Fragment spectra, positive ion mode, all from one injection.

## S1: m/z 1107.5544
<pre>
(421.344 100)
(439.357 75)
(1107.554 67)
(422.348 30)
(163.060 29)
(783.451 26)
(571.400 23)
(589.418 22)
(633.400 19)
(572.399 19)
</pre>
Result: Ion formula C53H87O24+; adduct and structure open. A better scan would help confirm this. Retention 208 s.

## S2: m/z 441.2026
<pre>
(177.054 100) (C10H9O3+)
(441.201 33) (C24H29N2O6+ (precursor))
(265.156 28)
(145.029 20) (C9H5O2+)
(318.133 19) (C17H20NO5+)
(124.081 18)
(291.110 14) (C15H17NO5+•)
(405.036 12)
(434.157 12)
(261.127 11) (C19H17O+)
</pre>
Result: Tentatively Diferuloyl putrescine, COc1cc(C=CC(=O)NCCCCNC(=O)C=Cc2ccc(O)c(OC)c2)ccc1O or a related isomer (C24H28N2O6, [M+H]+). Retention 209 s.
Ranked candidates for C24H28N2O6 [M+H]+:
- Diferuloyl putrescine, COc1cc(C=CC(=O)NCCCCNC(=O)C=Cc2ccc(O)c(OC)c2)ccc1O 34%
- other 66%

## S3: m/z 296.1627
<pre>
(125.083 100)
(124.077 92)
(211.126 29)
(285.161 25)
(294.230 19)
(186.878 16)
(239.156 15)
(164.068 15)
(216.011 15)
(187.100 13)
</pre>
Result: Ion formula probably C17H23NNaO2+. A better scan would help confirm this. Retention 216 s.

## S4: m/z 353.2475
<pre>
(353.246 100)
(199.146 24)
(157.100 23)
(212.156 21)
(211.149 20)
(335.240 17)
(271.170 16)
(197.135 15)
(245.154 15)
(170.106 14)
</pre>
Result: Ion formula probably C24H33O2+. Retention 217 s.

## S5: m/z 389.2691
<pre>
(371.258 100) (C24H35O3+)
(353.248 93) (C24H33O2+)
(354.251 28)
(372.259 21)
(389.268 20) (C24H37O4+ (precursor))
(387.241 19)
(335.236 16) (C24H31O+)
(169.101 13) (C13H13+)
(145.099 10)
(183.119 8)
</pre>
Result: Ion formula C24H37O4+; adduct and structure open. Likely class: Steroids and steroid derivatives. A better scan would help confirm this. Retention 217 s.
Ranked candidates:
- 3,12-Diketocholanic acid, CC(CCC(=O)O)C1CCC2C3CCC4CC(=O)CCC4(C)C3CC(=O)C12C as [M+H]+ 24%
- 7alpha-hydroxy-3-oxochol-4-en-24-oate, CC(CCC(=O)O)C1CCC2C3C(O)CC4=CC(=O)CCC4(C)C3CCC12C as [M+H]+ 3%
- 3beta,7alpha,12alpha-Trihydroxychol-5-en-24-oic Acid, CC(CCC(=O)O)C1CCC2C3C(O)C=C4CC(O)CCC4(C)C3CC(O)C12C as [M+H-H2O]+ 3%
- other 70%

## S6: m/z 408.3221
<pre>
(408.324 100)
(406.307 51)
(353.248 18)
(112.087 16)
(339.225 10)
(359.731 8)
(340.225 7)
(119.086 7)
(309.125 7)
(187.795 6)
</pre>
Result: Ion formula probably C23H42N3O3+. Retention 219 s.

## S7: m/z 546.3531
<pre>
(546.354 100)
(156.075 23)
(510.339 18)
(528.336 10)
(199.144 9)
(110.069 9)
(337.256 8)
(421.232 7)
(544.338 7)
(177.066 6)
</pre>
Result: Ion formula C30H48N3O6+; adduct and structure open. A better scan would help confirm this. Retention 224 s.

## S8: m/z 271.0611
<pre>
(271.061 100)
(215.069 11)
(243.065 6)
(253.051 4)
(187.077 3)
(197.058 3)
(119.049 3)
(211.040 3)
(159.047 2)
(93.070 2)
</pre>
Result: Ion formula C15H11O5+; adduct and structure open. Retention 225 s.

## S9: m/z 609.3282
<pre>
(180.102 100) (C10H14NO2+)
(303.171 69)
(609.323 29) (C33H45N4O7+ (precursor))
(484.246 23) (C31H34NO4+)
(301.151 10) (C12H21N4O5+)
(482.231 9) (C31H32NO4+)
(607.303 9)
(299.137 7)
(588.283 7)
(445.226 7) (C31H29N2O+)
</pre>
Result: Ion formula probably C33H45N4O7+. A better scan would help confirm this. Retention 229 s.

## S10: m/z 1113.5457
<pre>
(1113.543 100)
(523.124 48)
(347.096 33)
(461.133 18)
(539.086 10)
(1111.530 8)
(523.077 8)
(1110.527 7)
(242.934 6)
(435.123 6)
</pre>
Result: Ion formula probably C53H86NaO23+. Retention 230 s.

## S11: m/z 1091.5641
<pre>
(423.363 100) (C30H47O+)
(1091.557 35) (C53H87O23+ (precursor))
(424.365 31)
(441.380 21)
(163.062 19)
(217.195 18) (C16H25+)
(599.397 15)
(177.165 13)
(767.459 13) (C41H67O13+)
(203.179 13) (C15H23+)
</pre>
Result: C53H87O23+; most likely C53H86O23 as [M+H]+. No structure assigned. A better scan would help confirm this. Retention 231 s.
Ranked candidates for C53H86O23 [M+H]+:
- CC1(C)CC2C3=CCC4C5(C)CCC(OC6OC(C(=O)O)C(O)C(O)C6OC6OC(CO)C(O)C(O)C6OC6OC(CO)C(O)C(O)C6O)C(C)(CO)C5CCC4(C)C3(C)CCC2(C)CC1OC1OCC(O)C(O)C1O 30%
- CC1(C)CCC2(CO)C(O)CC3(C)C(=CCC4C5(C)CCC(OC6OC(C(=O)O)C(O)C(OC7OCC(O)C(O)C7OC7OC(CO)C(O)C(O)C7O)C6OC6OC(CO)C(O)C(O)C6O)C(C)(C)C5CCC43C)C2C1 5%
- other 65%

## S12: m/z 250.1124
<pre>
(182.049 100) (C6H8N5S+)
(250.113 61) (C11H16N5S+ (precursor))
(183.053 18)
(134.045 16) (C5H4N5+)
(194.046 12)
(167.026 6)
(171.122 4)
(162.115 4)
(195.049 4)
(109.049 3)
</pre>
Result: Ion formula probably C11H16N5S+. A better scan would help confirm this. Retention 232 s.
Ranked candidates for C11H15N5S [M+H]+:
- N-(3-methylbut-2-enyl)-2-methylsulfanyl-7H-purin-6-amine, CSc1nc(NCC=C(C)C)c2[nH]cnc2n1 26%
- other 74%

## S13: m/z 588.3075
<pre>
(343.166 100)
(344.168 16)
(490.343 10)
(466.229 8)
(468.360 7)
(467.241 7) (C26H36NaO6+)
(211.124 4)
(164.070 3)
(565.260 3)
(345.173 3)
</pre>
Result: Ion formula probably C29H47N3NaO6S+. This ion alone may not settle the call. Retention 232 s.

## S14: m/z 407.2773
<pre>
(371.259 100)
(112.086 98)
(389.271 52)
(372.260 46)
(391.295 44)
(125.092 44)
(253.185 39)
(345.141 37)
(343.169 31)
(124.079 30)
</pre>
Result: Small ions: 112.086 C5H10N3+. Retention 234 s.

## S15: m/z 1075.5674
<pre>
(423.363 100) (C30H47O+)
(405.352 27) (C30H45+)
(424.369 23)
(1075.565 17) (C53H87O22+ (precursor))
(442.375 14)
(929.539 13)
(600.388 13) (C32H56O10+•)
(441.375 13)
(201.163 13) (C15H21+)
(309.115 12)
</pre>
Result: Likely CC1OC(OC2CC(C)(C)CC3C4=CCC5C6(C)CCC(OC7OC(C(=O)O)C(O)C(O)C7OC7OC(CO)C(O)C(O)C7OC7OCC(O)C(O)C7O)C(C)(CO)C6CCC5(C)C4(C)CCC23C)C(O)C(O)C1O or a close isomer (C53H86O22, [M+H]+). Retention 234 s.
Ranked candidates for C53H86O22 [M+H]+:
- CC1OC(OC2CC(C)(C)CC3C4=CCC5C6(C)CCC(OC7OC(C(=O)O)C(O)C(O)C7OC7OC(CO)C(O)C(O)C7OC7OCC(O)C(O)C7O)C(C)(CO)C6CCC5(C)C4(C)CCC23C)C(O)C(O)C1O 14%
- CC1OC(OC2C(OC3C(OC4CCC5(C)C(CCC6(C)C5CC=C5C7CC(C)(C)CC(O)C7(C)CCC56C)C4(C)CO)OC(C(=O)O)C(O)C3O)OC(CO)C(O)C2OC2OCC(O)C(O)C2O)C(O)C(O)C1O 6%
- CC1OC(OC2C(OC3C(OC4CCC5(C)C(CCC6(C)C5CC=C5C7CC(C)(C)C(O)C(O)C7(C)CCC56C)C4(C)C)OC(C(=O)O)C(O)C3O)OC(CO)C(O)C2O)C(O)C(O)C1OC1OCC(O)C(O)C1O 5%
- CC1OC(OC2C(OC3C(OC4CCC5(C)C(CCC6(C)C5CC=C5C7CC(C)(C)CC(O)C7(C)CCC56C)C4(C)CO)OCC(O)C3O)OC(CO)C(O)C2O)C(O)C(O)C1OC1OC(C(=O)O)C(O)C(O)C1O (in silico) 3%
- CC1OC(OC2C(OC3C(OC4CCC5(C)C(CCC6(C)C5CC=C5C7CC(C)(C)CC(O)C7(C)CCC56C)C4(C)CO)OCC(O)C3OC3OC(C(=O)O)C(O)C(O)C3O)OC(CO)C(O)C2O)C(O)C(O)C1O (in silico) 3%
- other 69%

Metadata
Source: Homo sapiens
Mass spectrometer: impact
Study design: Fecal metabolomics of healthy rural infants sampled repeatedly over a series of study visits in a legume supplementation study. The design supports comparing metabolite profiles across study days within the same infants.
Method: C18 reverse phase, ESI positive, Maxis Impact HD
Material: feces
Extract: ethanol-water (9:1)
Clinical group: healthy
Time: day 2
Dataset: Malawi Legume Study
Keywords: Stool, metabolomics
